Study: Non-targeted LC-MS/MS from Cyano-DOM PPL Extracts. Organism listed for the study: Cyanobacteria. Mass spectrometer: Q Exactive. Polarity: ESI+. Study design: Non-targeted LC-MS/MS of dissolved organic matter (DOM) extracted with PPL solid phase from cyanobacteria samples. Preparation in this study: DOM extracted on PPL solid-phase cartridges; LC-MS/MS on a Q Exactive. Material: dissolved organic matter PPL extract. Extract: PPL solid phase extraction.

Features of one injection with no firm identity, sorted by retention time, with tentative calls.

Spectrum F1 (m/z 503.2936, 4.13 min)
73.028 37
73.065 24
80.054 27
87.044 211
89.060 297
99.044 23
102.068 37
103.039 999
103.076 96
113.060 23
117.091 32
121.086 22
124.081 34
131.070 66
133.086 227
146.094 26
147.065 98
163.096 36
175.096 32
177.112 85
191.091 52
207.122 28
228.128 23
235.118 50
Fragments with one fitting formula: 103.039 C4H7O3+, 89.060 C4H9O2+, 87.044 C4H7O2+. Commonly read as 89.060 (polyethylene glycol unit), though other structures fit. No confident formula. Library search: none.

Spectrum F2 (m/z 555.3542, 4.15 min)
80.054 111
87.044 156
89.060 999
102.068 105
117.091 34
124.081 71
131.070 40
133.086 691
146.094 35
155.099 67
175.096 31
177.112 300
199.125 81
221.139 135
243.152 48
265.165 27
Fragments with one fitting formula: 89.060 C4H9O2+, 87.044 C4H7O2+. Commonly read as 89.060 (polyethylene glycol unit), though other structures fit. No confident formula. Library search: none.

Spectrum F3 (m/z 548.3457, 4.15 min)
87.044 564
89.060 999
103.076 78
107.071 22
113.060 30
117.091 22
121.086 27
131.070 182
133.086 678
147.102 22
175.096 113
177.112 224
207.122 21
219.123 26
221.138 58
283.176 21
Fragments with one fitting formula: 89.060 C4H9O2+, 87.044 C4H7O2+. Commonly read as 89.060 (polyethylene glycol unit), though other structures fit. Ranked ion formulas (unconfirmed): C27H50NO10+, score 0.30. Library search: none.

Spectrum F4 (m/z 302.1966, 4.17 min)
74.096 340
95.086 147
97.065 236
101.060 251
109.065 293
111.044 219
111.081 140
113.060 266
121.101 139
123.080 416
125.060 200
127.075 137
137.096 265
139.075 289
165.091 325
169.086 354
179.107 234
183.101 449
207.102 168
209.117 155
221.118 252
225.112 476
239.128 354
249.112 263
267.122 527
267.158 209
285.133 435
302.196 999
Best ion formula, uncertain: C15H28NO5+. Confidence 0.84.
Peak formulas, by exact mass: m/z 95.086 C7H11+; m/z 97.065 C6H9O+; m/z 101.060 C5H9O2+; m/z 109.065 C7H9O+; m/z 111.044 C6H7O2+; m/z 111.081 C7H11O+; m/z 113.060 C6H9O2+; m/z 121.101 C9H13+; m/z 123.080 C8H11O+; m/z 125.060 C7H9O2+; m/z 127.075 C7H11O2+; m/z 137.096 C9H13O+; m/z 139.075 C8H11O2+; m/z 165.091 C10H13O2+; m/z 169.086 C9H13O3+; m/z 183.101 C10H15O3+; m/z 207.102 C12H15O3+ (C3H13NO2 lost); m/z 209.117 C12H17O3+ (C3H11NO2 lost); m/z 221.118 C13H17O3+ (C2H11NO2 lost); m/z 225.112 C12H17O4+ (C3H11NO lost); m/z 239.128 C13H19O4+ (C2H9NO lost); m/z 267.158 C15H23O4+ (H2O + NH3 lost); m/z 302.196 C15H28NO5+ precursor

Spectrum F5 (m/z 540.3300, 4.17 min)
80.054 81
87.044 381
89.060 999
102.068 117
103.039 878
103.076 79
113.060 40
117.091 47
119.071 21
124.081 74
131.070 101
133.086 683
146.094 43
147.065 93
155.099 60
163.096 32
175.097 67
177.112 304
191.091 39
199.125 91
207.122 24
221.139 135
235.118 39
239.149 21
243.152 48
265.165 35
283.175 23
Fragments with one fitting formula: 103.039 C4H7O3+, 89.060 C4H9O2+, 87.044 C4H7O2+. Commonly read as 89.060 (polyethylene glycol unit), though other structures fit. Ranked ion formulas (unconfirmed): C25H51NO9P+, score 0.39. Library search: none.

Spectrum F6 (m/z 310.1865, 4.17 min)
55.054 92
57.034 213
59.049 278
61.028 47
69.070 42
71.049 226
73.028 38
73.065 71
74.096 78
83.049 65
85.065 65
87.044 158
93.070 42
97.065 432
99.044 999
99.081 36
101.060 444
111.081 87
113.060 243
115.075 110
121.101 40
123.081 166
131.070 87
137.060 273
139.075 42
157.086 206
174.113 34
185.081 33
Best ion formula, uncertain: C13H28NO7+. Confidence 0.65.
Peak formulas, by exact mass: m/z 55.054 C4H7+; m/z 57.034 C3H5O+; m/z 59.049 C3H7O+; m/z 61.028 C2H5O2+; m/z 69.070 C5H9+; m/z 71.049 C4H7O+; m/z 73.065 C4H9O+; m/z 83.049 C5H7O+; m/z 85.065 C5H9O+; m/z 87.044 C4H7O2+; m/z 93.070 C7H9+; m/z 97.065 C6H9O+; m/z 99.044 C5H7O2+; m/z 101.060 C5H9O2+; m/z 111.081 C7H11O+; m/z 113.060 C6H9O2+; m/z 115.075 C6H11O2+; m/z 121.101 C9H13+; m/z 123.081 C8H11O+; m/z 131.070 C6H11O3+; m/z 137.060 C8H9O2+; m/z 139.075 C8H11O2+; m/z 157.086 C8H13O3+

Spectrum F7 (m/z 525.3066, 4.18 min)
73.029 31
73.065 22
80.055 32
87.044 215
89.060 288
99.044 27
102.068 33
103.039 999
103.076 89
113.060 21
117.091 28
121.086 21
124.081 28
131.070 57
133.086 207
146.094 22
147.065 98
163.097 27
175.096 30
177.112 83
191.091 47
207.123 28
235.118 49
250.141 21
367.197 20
Fragments with one fitting formula: 103.039 C4H7O3+, 89.060 C4H9O2+, 87.044 C4H7O2+. Commonly read as 89.060 (polyethylene glycol unit), though other structures fit. Ranked ion formulas (unconfirmed): C28H45O9+, score 0.36. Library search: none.

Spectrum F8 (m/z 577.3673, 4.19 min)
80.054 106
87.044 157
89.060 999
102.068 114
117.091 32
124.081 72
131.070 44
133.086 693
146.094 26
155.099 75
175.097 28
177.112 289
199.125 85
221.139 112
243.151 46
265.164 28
Fragments with one fitting formula: 89.060 C4H9O2+, 87.044 C4H7O2+. Commonly read as 89.060 (polyethylene glycol unit), though other structures fit. No confident formula. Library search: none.

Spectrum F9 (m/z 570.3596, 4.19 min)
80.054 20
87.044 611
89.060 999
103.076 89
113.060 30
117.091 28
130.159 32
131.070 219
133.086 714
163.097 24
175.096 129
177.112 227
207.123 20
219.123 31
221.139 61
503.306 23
Fragments with one fitting formula: 89.060 C4H9O2+, 87.044 C4H7O2+. Commonly read as 89.060 (polyethylene glycol unit), though other structures fit. Ranked ion formulas (unconfirmed): C30H53NO7P+, score 0.11. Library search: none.

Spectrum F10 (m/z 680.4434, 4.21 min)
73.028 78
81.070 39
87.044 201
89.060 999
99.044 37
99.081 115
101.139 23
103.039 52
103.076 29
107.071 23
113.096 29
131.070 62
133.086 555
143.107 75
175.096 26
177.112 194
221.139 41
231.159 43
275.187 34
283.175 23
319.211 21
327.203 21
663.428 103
[M+NH4]+ of C30H62O15; a weak lead is OCCOCCOCCOCCOCCOCCOCCCCOCCOCCOCCOCCOCCOCCOCCO or something close to it. Likely class: Organooxygen compounds. Confidence 0.52.
Possible structures for C30H62O15 [M+NH4]+ (probability): CCOCCOCCOCCOCCOCCOCCOCCOCCOCCOCCOCCOCCOCCOCCO (0.30); OCCOCCOCCOCCOCCOCCOCCCCOCCOCCOCCOCCOCCOCCOCCO (0.17); other (0.53)
Peak formulas, by exact mass: m/z 73.028 C3H5O2+; m/z 87.044 C4H7O2+; m/z 89.060 C4H9O2+; m/z 99.081 C6H11O+; m/z 103.039 C4H7O3+; m/z 131.070 C6H11O3+; m/z 143.107 C8H15O2+; m/z 177.112 C8H17O4+; m/z 221.139 C10H21O5+; m/z 231.159 C12H23O4+

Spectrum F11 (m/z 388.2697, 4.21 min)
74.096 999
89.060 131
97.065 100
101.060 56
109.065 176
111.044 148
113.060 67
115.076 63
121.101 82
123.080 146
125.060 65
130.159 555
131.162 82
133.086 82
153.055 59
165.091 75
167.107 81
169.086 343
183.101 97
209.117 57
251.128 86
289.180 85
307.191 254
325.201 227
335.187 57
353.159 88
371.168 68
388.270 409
Best ion formula, uncertain: C20H38NO6+. This scan alone may not settle the call. Confidence 0.81.
Peak formulas, by exact mass: m/z 89.060 C4H9O2+; m/z 97.065 C6H9O+; m/z 101.060 C5H9O2+; m/z 109.065 C7H9O+; m/z 111.044 C6H7O2+; m/z 113.060 C6H9O2+; m/z 115.076 C6H11O2+; m/z 121.101 C9H13+; m/z 123.080 C8H11O+; m/z 125.060 C7H9O2+; m/z 153.055 C8H9O3+; m/z 165.091 C10H13O2+; m/z 167.107 C10H15O2+; m/z 169.086 C9H13O3+; m/z 183.101 C10H15O3+; m/z 209.117 C12H17O3+; m/z 289.180 C18H25O3+ (C2H13NO3 lost); m/z 307.191 C18H27O4+ (C2H11NO2 lost); m/z 325.201 C18H29O5+ (C2H9NO lost); m/z 388.270 C20H38NO6+ precursor

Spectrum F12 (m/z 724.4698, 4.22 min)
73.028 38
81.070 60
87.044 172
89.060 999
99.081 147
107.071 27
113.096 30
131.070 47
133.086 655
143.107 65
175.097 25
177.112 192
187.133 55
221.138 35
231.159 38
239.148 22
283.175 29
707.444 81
Best ion formula, uncertain: C32H70NO16+. Confidence 0.59.
Possible structures for C32H66O16 [M+NH4]+ (probability): OCCOCCOCCOCCOCCOCCOCCOCCCCOCCOCCOCCOCCOCCOCCOCCO (in silico) (0.11); CCOCCOCCOCCOCCOCCOCCOCCOCCOCCOCCOCCOCCOCCOCCOCCO (0.04); other (0.85)
Peak formulas, by exact mass: m/z 81.070 C6H9+; m/z 87.044 C4H7O2+; m/z 89.060 C4H9O2+; m/z 99.081 C6H11O+; m/z 131.070 C6H11O3+; m/z 143.107 C8H15O2+; m/z 177.112 C8H17O4+; m/z 187.133 C10H19O3+; m/z 707.444 C32H67O16+ (NH3 lost)

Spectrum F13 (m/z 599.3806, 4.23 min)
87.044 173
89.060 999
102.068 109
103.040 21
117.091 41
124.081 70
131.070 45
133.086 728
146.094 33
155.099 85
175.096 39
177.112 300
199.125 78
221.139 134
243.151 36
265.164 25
Fragments with one fitting formula: 89.060 C4H9O2+, 87.044 C4H7O2+. Commonly read as 89.060 (polyethylene glycol unit), though other structures fit. No confident formula. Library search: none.

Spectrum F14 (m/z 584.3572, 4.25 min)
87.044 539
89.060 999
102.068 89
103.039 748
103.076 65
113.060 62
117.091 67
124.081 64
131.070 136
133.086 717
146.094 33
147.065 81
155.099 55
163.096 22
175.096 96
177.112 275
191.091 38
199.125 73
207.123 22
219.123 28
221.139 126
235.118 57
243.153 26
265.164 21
Fragments with one fitting formula: 103.039 C4H7O3+, 89.060 C4H9O2+, 87.044 C4H7O2+. Commonly read as 89.060 (polyethylene glycol unit), though other structures fit. Ranked ion formulas (unconfirmed): C27H55NO10P+, score 0.23; C34H50NO7+, score 0.09. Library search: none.

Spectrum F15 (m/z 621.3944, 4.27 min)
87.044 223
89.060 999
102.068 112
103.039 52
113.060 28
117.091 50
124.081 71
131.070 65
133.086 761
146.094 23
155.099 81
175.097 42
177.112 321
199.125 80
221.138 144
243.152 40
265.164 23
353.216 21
Fragments with one fitting formula: 103.039 C4H7O3+, 89.060 C4H9O2+, 87.044 C4H7O2+. Commonly read as 89.060 (polyethylene glycol unit), though other structures fit. No confident formula. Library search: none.

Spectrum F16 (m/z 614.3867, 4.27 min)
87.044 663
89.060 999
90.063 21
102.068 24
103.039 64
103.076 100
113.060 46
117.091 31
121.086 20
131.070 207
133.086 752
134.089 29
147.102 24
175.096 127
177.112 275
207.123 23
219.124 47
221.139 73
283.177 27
Fragments with one fitting formula: 103.039 C4H7O3+, 89.060 C4H9O2+, 87.044 C4H7O2+. Commonly read as 89.060 (polyethylene glycol unit), though other structures fit. No confident formula. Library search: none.

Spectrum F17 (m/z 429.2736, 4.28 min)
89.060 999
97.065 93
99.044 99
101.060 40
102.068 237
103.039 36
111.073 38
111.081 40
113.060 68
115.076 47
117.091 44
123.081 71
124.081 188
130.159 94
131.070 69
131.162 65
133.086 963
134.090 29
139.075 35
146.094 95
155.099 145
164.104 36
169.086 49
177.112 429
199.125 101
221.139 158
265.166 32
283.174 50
Fragments with one fitting formula: 130.159 C8H20N+, 89.060 C4H9O2+. Commonly read as 89.060 (polyethylene glycol unit), though other structures fit. No confident formula. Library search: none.

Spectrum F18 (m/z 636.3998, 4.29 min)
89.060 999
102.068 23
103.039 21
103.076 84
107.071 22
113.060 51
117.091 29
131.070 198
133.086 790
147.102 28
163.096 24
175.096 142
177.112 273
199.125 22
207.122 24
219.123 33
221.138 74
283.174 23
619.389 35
Fragments with one fitting formula: 89.060 C4H9O2+. Commonly read as 89.060 (polyethylene glycol unit), though other structures fit. Ranked ion formulas (unconfirmed): C35H59NO7P+, score 0.13. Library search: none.

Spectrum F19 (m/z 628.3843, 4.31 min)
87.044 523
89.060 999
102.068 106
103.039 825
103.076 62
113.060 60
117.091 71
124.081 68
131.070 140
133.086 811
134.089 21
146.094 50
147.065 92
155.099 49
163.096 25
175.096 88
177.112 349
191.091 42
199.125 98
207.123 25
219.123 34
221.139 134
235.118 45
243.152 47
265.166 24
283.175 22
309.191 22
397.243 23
Fragments with one fitting formula: 103.039 C4H7O3+, 89.060 C4H9O2+, 87.044 C4H7O2+. Commonly read as 89.060 (polyethylene glycol unit), though other structures fit. Ranked ion formulas (unconfirmed): C29H59NO11P+, score 0.18. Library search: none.
